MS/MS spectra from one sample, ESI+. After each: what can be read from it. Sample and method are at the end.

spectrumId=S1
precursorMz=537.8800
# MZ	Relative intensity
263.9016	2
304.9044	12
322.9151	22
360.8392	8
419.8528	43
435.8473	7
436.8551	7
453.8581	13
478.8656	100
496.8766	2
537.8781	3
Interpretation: Reads as inorganic or metal-containing ion. Estimated probability 0.80. Retention time: 84.3 min.

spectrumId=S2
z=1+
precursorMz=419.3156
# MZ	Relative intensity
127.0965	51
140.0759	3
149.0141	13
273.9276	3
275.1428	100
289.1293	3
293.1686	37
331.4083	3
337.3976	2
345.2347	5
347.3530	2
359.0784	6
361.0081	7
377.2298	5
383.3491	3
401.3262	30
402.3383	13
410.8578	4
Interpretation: Tentative composition C26H43O4+. This scan alone may not settle the call. Much of the strong signal is not assigned to this ion. Retention time: 84.0 min.

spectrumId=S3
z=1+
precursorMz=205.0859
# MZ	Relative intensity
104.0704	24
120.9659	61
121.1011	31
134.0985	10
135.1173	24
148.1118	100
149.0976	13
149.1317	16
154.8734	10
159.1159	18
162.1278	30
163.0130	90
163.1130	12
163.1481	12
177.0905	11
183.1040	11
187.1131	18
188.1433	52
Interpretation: Precursor loses CO to 177.0905. Tentative composition C12H13O3+. This spectrum alone may not be enough to confirm it. Retention time: 83.7 min.

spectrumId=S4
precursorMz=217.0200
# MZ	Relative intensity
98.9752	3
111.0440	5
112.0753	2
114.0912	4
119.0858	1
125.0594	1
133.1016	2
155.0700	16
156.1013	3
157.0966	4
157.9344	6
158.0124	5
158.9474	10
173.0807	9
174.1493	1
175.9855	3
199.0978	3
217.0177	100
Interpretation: No formula scored well. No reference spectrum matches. Retention time: 85.3 min.

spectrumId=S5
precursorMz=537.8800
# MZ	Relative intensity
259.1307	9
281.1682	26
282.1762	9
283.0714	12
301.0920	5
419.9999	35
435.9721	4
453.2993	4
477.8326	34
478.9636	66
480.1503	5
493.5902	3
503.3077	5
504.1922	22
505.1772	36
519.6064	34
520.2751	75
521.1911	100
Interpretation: Reads as inorganic or metal-containing ion. This scan alone may not settle the call. Estimated probability 0.78. Retention time: 85.4 min.

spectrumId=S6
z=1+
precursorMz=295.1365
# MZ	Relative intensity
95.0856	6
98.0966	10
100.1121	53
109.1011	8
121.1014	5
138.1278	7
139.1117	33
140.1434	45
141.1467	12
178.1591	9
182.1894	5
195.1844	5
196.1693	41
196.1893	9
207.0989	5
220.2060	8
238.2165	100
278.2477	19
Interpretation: Small ions: 109.1011 C8H13+, 100.1121 C6H14N+, 98.0966 C6H12N+. No formula scored well. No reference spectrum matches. Retention time: 85.2 min.

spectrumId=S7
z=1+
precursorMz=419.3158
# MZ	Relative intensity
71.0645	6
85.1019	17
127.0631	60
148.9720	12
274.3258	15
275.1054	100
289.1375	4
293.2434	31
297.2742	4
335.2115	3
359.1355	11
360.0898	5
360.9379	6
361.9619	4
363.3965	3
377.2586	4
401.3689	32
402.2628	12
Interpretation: Tentative composition C26H43O4+. This scan alone may not settle the call. Much of the strong signal is not assigned to this ion. Retention time: 85.0 min.

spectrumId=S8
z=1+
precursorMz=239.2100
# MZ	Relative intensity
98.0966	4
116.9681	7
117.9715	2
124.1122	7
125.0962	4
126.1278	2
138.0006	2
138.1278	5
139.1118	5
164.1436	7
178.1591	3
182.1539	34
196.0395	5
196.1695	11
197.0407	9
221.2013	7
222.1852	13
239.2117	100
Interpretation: Peaks explained: 222.1852 C14H24NO+, 196.1695 C12H22NO+, 182.1539 C11H20NO+. Likely formula C14H26N2O ([M+H]+, ion C14H27N2O+). Estimated probability 0.71. Retention time: 84.3 min.

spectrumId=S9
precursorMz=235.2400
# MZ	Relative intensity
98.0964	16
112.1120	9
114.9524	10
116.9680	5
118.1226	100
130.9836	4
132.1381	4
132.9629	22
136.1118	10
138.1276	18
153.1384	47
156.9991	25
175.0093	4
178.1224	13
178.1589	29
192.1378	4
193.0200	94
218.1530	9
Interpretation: The ion at 118.1226 would be the monomer if this is a proton-bound dimer. No formula scored well. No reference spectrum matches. Retention time: 83.8 min.

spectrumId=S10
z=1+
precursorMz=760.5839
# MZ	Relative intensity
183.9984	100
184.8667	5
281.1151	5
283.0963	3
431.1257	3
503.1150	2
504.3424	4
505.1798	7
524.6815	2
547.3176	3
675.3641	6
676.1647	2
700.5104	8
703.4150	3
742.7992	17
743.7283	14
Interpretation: Tentative composition C42H83NO8P+. This scan alone may not settle the call. Retention time: 84.1 min.

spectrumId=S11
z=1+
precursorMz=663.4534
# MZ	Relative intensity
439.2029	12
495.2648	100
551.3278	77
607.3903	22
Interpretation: Precursor loses C4H8 to 607.3903. Fragment formulas: 551.3278 C34H48O4P+, 495.2648 C30H40O4P+. [M+H]+ of C42H63O4P, probably Tris(2,4-di-tert-butylphenyl)phosphate, CC(C)(C)c1ccc(OP(=O)(Oc2ccc(C(C)(C)C)cc2C(C)(C)C)Oc2ccc(C(C)(C)C)cc2C(C)(C)C)c(C(C)(C)C)c1. Estimated probability 0.80. Retention time: 85.1 min.
Chance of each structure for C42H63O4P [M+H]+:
Tris(2,4-di-tert-butylphenyl)phosphate, CC(C)(C)c1ccc(OP(=O)(Oc2ccc(C(C)(C)C)cc2C(C)(C)C)Oc2ccc(C(C)(C)C)cc2C(C)(C)C)c(C(C)(C)C)c1 0.80
tris(3,5-ditert-butylphenyl) phosphate, CC(C)(C)c1cc(OP(=O)(Oc2cc(C(C)(C)C)cc(C(C)(C)C)c2)Oc2cc(C(C)(C)C)cc(C(C)(C)C)c2)cc(C(C)(C)C)c1 0.04
not listed 0.16

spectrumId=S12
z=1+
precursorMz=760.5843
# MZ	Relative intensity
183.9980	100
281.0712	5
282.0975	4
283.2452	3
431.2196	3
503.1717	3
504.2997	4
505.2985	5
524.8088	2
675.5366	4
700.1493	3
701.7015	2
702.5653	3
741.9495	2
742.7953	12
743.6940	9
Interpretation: Tentative composition C42H83NO8P+. This scan alone may not settle the call. Much of the strong signal is not assigned to this ion. Retention time: 85.1 min.

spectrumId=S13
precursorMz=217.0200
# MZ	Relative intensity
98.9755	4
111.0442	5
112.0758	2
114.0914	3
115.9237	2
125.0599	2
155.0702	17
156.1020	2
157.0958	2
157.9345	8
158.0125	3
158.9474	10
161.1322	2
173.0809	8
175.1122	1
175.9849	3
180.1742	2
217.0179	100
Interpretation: No formula scored well. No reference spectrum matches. Retention time: 84.2 min.

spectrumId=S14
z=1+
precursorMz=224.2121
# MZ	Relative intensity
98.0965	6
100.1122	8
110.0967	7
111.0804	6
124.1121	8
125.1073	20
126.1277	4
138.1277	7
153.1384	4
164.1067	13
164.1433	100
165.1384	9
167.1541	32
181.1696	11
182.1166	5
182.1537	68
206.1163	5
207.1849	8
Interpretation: Fragment formulas: 181.1696 C11H21N2+, 167.1541 C10H19N2+, 164.1433 C11H18N+, 125.1073 C7H13N2+. Likely formula C13H25N3 ([M+H]+, ion C13H26N3+). Estimated probability 0.87. Retention time: 84.9 min.
Chance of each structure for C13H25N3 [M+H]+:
CC(C)C1N2CC3(C)CN1CC(C)(C2)C3N 0.11
not listed 0.89

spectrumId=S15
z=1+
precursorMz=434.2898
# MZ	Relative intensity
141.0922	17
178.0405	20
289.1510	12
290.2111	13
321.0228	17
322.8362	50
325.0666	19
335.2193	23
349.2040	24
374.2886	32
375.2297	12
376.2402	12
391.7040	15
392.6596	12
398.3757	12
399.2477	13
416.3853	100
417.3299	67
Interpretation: Tentative composition C25H40NO5+. Retention time: 83.9 min.

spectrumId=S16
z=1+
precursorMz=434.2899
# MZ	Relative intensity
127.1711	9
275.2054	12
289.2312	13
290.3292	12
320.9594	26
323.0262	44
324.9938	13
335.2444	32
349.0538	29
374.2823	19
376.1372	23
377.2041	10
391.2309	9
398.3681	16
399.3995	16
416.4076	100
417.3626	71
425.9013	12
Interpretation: Tentative composition C25H40NO5+. Much of the strong signal is not assigned to this ion. Retention time: 85.1 min.

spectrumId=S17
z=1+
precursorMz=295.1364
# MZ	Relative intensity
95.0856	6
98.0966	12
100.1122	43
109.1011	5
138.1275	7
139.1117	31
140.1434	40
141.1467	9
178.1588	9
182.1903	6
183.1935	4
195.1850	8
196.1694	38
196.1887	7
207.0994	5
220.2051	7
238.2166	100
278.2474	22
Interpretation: Small ions: 100.1122 C6H14N+, 98.0966 C6H12N+, 95.0856 C7H11+. No formula scored well. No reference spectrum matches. Retention time: 84.1 min.

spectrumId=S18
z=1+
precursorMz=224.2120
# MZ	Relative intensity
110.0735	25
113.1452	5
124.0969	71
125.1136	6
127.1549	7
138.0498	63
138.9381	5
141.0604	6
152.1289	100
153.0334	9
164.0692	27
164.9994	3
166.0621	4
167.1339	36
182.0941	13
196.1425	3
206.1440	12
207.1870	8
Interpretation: Ion formula C13H26N3+; adduct and structure open. This scan alone may not settle the call. Much of the strong signal is not assigned to this ion. Retention time: 83.8 min.

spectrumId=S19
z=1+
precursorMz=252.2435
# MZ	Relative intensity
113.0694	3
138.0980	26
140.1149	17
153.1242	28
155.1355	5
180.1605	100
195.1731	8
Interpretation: Ion formula C15H30N3+; adduct and structure open. This scan alone may not settle the call. Retention time: 84.7 min.

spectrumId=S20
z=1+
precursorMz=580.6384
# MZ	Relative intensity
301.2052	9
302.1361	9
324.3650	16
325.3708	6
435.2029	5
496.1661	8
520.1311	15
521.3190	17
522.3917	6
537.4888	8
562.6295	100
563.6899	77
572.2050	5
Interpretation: Precursor loses H2O to 562.6295. Tentative composition C39H82NO+. Estimated probability 0.74. Retention time: 85.0 min.

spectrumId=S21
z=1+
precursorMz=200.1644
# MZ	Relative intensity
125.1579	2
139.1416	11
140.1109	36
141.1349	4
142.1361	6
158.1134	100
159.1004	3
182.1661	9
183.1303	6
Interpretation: Tentative composition C11H22NO2+. Much of the strong signal is not assigned to this ion. Retention time: 84.6 min.

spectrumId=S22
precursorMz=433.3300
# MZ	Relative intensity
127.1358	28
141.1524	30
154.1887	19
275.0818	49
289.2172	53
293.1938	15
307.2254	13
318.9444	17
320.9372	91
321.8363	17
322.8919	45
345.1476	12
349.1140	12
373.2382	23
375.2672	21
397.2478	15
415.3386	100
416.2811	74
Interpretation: Peaks explained: 307.2254 C19H31O3+, 289.2172 C19H29O2+. Tentative composition C27H45O4+. Much of the strong signal is not assigned to this ion. Retention time: 84.0 min.

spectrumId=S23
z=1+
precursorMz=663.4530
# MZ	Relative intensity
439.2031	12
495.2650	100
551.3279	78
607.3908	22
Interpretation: Precursor loses C4H8 to 607.3908. [M+H]+ of C42H63O4P, probably Tris(2,4-di-tert-butylphenyl)phosphate, CC(C)(C)c1ccc(OP(=O)(Oc2ccc(C(C)(C)C)cc2C(C)(C)C)Oc2ccc(C(C)(C)C)cc2C(C)(C)C)c(C(C)(C)C)c1. Class: Organic phosphoric acids and derivatives. Estimated probability 0.80. Retention time: 84.0 min.
Chance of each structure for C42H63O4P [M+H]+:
Tris(2,4-di-tert-butylphenyl)phosphate, CC(C)(C)c1ccc(OP(=O)(Oc2ccc(C(C)(C)C)cc2C(C)(C)C)Oc2ccc(C(C)(C)C)cc2C(C)(C)C)c(C(C)(C)C)c1 0.80
tris(3,5-ditert-butylphenyl) phosphate, CC(C)(C)c1cc(OP(=O)(Oc2cc(C(C)(C)C)cc(C(C)(C)C)c2)Oc2cc(C(C)(C)C)cc(C(C)(C)C)c2)cc(C(C)(C)C)c1 0.04
not listed 0.16

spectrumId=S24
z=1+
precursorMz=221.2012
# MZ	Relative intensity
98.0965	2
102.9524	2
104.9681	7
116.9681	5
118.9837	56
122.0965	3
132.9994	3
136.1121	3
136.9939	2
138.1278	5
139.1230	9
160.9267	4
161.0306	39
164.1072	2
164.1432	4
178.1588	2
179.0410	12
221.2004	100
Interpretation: Tentative composition C14H25N2+. Another ion of the same compound would help confirm this. Retention time: 84.9 min.

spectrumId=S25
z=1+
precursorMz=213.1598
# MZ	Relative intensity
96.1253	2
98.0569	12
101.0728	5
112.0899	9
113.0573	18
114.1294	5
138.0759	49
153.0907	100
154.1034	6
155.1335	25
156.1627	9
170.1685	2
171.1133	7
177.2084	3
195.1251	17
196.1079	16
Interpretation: Ion formula C11H21N2O2+; adduct and structure open. This scan alone may not settle the call. Much of the strong signal is not assigned to this ion. Retention time: 84.2 min.

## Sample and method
Organism: Homo sapiens
Instrument: LTQ Orbitrap Velos
Sample metadata: extract: MPLEx chloroform/methanol, organic phase; time: 36 h; material: primary human airway epithelial cells; treatment: mock infection; method: lipidomics, positive mode, LTQ Orbitrap Velos, HSS T3 column
Study: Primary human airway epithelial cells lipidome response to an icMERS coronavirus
